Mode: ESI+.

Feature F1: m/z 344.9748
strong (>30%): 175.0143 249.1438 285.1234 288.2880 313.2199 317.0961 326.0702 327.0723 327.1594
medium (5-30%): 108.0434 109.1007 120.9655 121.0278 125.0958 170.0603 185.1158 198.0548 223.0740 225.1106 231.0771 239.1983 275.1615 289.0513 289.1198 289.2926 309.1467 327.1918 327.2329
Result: Small ions: 125.0958 C8H13O+, 109.1007 C8H13+. Elutes at 8.5 min.

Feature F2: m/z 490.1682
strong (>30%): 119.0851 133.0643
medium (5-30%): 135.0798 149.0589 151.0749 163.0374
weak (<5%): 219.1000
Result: Small ions: 151.0749 C9H11O2+, 135.0798 C9H11O+, 119.0851 C9H11+. Formula candidates: C16H34N3O10P2+ 0.33. Elutes at 8.6 min.

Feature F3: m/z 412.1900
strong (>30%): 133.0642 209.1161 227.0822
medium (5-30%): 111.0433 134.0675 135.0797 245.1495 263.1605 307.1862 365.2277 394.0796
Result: Small ions: 135.0797 C9H11O+, 111.0433 C6H7O2+. Elutes at 8.9 min.

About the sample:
Source: Homo sapiens
MS platform: LTQ Orbitrap Velos
Preparation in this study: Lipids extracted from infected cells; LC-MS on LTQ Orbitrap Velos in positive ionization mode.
This injection: treatment: icSARS-CoV delta ORF6 mutant infection; dose: MOI 5; strain: 2B4; time: 72 h post-infection; material: cells; method: lipidomics, positive ionization, LTQ Orbitrap Velos
Data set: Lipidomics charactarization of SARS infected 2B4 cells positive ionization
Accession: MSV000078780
